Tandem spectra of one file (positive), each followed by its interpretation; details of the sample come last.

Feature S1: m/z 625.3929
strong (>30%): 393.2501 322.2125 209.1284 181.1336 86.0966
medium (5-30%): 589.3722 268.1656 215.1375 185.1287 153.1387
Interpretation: Tentative composition C30H53N6O8+. Confidence 0.65. tR 713 s.
Assigned peaks: 86.0966 = C5H12N+; 153.1387 = C9H17N2+; 181.1336 = C10H17N2O+; 185.1287 = C9H17N2O2+; 209.1284 = C11H17N2O2+; 268.1656 = C13H22N3O3+; 322.2125 = C17H28N3O3+; 589.3722 = C30H49N6O6+ loss of 2 H2O

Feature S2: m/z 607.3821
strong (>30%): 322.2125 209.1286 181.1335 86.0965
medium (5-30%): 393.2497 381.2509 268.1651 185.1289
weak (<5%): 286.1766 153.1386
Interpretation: Tentative composition C30H51N6O7+. Confidence 0.68. tR 713 s.
Ranked candidates for C30H50N6O7 [M+H]+: fusahexin, CC(C)CC1NC(=O)C(C)NC(=O)C(CC(C)C)NC(=O)C(CC(C)C)NC(=O)C2CCC3OC(C)C(NC1=O)C(=O)N32, p=0.10; CCC(C)C1NC(=O)C2CC=CN2C(=O)C(C(C)O)NC(=O)C(CC(C)C)NC(=O)C(C)NC(=O)C(CC(C)C)NC1=O (in silico), p=0.07; something else, p=0.83
Assigned peaks: 86.0965 = C5H12N+; 153.1386 = C9H17N2+; 181.1335 = C10H17N2O+; 185.1289 = C9H17N2O2+; 209.1286 = C11H17N2O2+; 268.1651 = C13H22N3O3+; 286.1766 = C13H24N3O4+; 322.2125 = C17H28N3O3+; 381.2509 = C19H33N4O4+; 393.2497 = C20H33N4O4+

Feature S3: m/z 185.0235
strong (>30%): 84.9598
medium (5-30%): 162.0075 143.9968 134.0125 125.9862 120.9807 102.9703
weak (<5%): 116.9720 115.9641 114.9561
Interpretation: Likely calcium adduct ion: CaC5H9N2O3+. Confidence 0.93. tR 714 s.

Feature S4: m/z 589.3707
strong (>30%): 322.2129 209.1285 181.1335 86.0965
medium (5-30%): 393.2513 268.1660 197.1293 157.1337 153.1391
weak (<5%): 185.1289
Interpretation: Tentative composition C30H49N6O6+. Confidence 0.51. tR 714 s.
Assigned peaks: 86.0965 = C5H12N+; 153.1391 = C9H17N2+; 157.1337 = C8H17N2O+; 181.1335 = C10H17N2O+; 185.1289 = C9H17N2O2+; 197.1293 = C10H17N2O2+; 209.1285 = C11H17N2O2+; 268.1660 = C13H22N3O3+; 322.2129 = C17H28N3O3+

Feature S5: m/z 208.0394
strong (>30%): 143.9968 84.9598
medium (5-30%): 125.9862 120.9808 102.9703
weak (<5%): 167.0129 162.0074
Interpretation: Likely calcium adduct ion: CaC7H10N3O2+. Confidence 0.80. tR 715 s.

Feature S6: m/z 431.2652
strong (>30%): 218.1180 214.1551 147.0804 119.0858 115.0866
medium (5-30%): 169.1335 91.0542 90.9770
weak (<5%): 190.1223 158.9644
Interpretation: C23H35N4O4+; most likely C23H34N4O4 as [M+H]+. No structure assigned. Confidence 0.73. tR 716 s.
Assigned peaks: 91.0542 = C7H7+; 115.0866 = C5H11N2O+; 119.0858 = C9H11+; 147.0804 = C10H11O+; 169.1335 = C9H17N2O+; 190.1223 = C12H16NO+; 214.1551 = C10H20N3O2+; 218.1180 = C13H16NO2+

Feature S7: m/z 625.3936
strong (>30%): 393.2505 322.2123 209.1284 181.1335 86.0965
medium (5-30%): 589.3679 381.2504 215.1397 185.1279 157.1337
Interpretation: Tentative composition C30H53N6O8+. Confidence 0.65. tR 718 s.
Assigned peaks: 86.0965 = C5H12N+; 157.1337 = C8H17N2O+; 181.1335 = C10H17N2O+; 185.1279 = C9H17N2O2+; 209.1284 = C11H17N2O2+; 215.1397 = C10H19N2O3+; 322.2123 = C17H28N3O3+; 381.2504 = C19H33N4O4+; 393.2505 = C20H33N4O4+

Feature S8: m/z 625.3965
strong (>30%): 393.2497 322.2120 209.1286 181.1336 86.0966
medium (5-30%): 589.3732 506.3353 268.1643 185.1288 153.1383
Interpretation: By mass alone: 153.1383 C9H17N2+, 86.0966 C5H12N+. Ranked ion formulas (unconfirmed): C35H53N4O6+ (score 0.10, explains 88%). tR 718 s.

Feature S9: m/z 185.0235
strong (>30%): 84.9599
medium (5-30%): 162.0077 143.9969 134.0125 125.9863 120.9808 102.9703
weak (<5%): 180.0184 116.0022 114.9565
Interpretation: Likely calcium adduct ion: CaC5H9N2O3+. Confidence 0.93. tR 719 s.

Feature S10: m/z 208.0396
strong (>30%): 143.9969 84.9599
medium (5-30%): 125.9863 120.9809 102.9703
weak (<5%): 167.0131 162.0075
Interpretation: Likely calcium adduct ion: CaC7H10N3O2+. Confidence 0.80. tR 720 s.

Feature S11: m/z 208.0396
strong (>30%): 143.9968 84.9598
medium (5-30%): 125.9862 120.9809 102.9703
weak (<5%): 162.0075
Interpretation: Likely calcium adduct ion: CaC7H10N3O2+. Confidence 0.80. tR 725 s.

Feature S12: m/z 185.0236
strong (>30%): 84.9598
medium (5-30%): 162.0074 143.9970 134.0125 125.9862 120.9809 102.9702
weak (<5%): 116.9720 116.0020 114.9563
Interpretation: Likely calcium adduct ion: CaC5H9N2O3+. Confidence 0.93. tR 729 s.

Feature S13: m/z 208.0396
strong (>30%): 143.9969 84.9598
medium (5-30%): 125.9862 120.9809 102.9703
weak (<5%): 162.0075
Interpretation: Likely calcium adduct ion: CaC7H10N3O2+. Confidence 0.80. tR 730 s.

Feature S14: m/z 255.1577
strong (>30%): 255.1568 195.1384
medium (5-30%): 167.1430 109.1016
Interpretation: Tentative composition C12H24NaO4+. Confidence 0.53. tR 733 s.
Assigned peaks: 109.1016 = C8H13+ loss of C4H11NaO4; 167.1430 = C11H19O+ loss of CH5NaO3; 195.1384 = C12H19O2+ loss of H5NaO2; 255.1568 = C12H24NaO4+ (precursor)

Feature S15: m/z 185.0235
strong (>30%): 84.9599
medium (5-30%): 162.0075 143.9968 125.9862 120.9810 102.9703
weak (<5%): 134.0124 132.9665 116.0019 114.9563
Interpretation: Likely calcium adduct ion: CaC5H9N2O3+. Confidence 0.93. tR 735 s.

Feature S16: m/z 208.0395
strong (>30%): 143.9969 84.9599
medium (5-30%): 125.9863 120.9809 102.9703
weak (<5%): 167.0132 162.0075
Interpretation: Likely calcium adduct ion: CaC7H10N3O2+. Confidence 0.80. tR 736 s.

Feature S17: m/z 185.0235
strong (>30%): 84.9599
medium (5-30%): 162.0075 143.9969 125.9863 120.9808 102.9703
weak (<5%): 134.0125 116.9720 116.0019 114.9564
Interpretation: Likely calcium adduct ion: CaC5H9N2O3+. Confidence 0.93. tR 740 s.

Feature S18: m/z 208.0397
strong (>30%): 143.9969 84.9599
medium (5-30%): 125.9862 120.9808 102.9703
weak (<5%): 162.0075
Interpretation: Likely calcium adduct ion: CaC7H10N3O2+. Confidence 0.80. tR 741 s.

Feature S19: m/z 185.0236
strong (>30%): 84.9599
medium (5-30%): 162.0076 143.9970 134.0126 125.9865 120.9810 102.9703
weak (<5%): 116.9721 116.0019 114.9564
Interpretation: Likely calcium adduct ion: CaC5H9N2O3+. Confidence 0.93. tR 746 s.

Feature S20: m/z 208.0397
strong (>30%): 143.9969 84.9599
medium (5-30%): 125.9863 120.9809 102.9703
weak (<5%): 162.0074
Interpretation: Likely calcium adduct ion: CaC7H10N3O2+. Confidence 0.80. tR 746 s.

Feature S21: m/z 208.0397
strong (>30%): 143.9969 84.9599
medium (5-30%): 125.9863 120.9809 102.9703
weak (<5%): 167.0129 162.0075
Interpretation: Likely calcium adduct ion: CaC7H10N3O2+. Confidence 0.80. tR 751 s.

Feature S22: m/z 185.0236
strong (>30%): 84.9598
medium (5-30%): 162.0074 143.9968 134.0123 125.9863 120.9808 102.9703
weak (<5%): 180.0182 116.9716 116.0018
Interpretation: Likely calcium adduct ion: CaC5H9N2O3+. Confidence 0.93. tR 756 s.

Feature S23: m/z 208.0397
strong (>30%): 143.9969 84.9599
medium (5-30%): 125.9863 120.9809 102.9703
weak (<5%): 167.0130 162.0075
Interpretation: Likely calcium adduct ion: CaC7H10N3O2+. Confidence 0.80. tR 756 s.

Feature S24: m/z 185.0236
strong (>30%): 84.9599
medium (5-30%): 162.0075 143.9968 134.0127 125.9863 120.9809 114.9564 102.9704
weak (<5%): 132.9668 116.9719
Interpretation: Likely calcium adduct ion: CaC5H9N2O3+. Confidence 0.93. tR 761 s.

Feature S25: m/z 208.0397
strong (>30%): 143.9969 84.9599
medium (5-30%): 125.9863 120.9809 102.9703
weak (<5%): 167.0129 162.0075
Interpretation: Likely calcium adduct ion: CaC7H10N3O2+. Confidence 0.80. tR 761 s.

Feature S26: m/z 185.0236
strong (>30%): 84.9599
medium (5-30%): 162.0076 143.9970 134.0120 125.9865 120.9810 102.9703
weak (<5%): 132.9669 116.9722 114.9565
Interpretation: Likely calcium adduct ion: CaC5H9N2O3+. Confidence 0.93. tR 766 s.

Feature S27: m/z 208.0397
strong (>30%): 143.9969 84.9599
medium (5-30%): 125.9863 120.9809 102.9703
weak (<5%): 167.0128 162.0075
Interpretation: Likely calcium adduct ion: CaC7H10N3O2+. Confidence 0.80. tR 772 s.

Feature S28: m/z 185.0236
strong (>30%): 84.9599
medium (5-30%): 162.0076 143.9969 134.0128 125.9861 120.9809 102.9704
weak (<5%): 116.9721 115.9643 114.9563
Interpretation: Likely calcium adduct ion: CaC5H9N2O3+. Confidence 0.93. tR 777 s.

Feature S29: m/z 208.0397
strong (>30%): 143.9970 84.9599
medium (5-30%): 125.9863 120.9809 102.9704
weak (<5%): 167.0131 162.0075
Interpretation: Likely calcium adduct ion: CaC7H10N3O2+. Confidence 0.80. tR 777 s.

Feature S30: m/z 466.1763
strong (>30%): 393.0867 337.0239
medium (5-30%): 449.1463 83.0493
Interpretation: Tentative composition C19H34NO8P2+. This ion alone may not settle the call. Confidence 0.56. tR 779 s.
Assigned peaks: 83.0493 = C5H7O+; 337.0239 = C11H15O8P2+ loss of C8H19N; 393.0867 = C15H23O8P2+ loss of C4H11N

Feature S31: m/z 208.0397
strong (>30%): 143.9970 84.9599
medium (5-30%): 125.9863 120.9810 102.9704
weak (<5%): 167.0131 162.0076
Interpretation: Likely calcium adduct ion: CaC7H10N3O2+. Confidence 0.80. tR 782 s.

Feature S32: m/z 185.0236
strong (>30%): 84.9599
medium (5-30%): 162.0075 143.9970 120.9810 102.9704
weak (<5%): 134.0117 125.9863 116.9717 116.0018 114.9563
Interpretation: Likely calcium adduct ion: CaC5H9N2O3+. Confidence 0.93. tR 783 s.

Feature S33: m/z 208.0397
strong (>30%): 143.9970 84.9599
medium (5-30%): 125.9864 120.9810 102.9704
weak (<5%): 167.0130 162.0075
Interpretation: Likely calcium adduct ion: CaC7H10N3O2+. Confidence 0.80. tR 787 s.

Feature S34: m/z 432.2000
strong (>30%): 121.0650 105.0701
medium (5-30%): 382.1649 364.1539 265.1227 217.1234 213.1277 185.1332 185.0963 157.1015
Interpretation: By mass alone: 157.1015 C12H13+, 121.0650 C8H9O+, 105.0701 C8H9+. tR 787 s.

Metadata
Source: Fusarium culmorum
Mass spectrometer: Q-Exactive
Preparation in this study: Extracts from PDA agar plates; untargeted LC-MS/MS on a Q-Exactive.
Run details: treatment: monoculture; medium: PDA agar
Data set: Fusarium - Serratia Interaction
Accession: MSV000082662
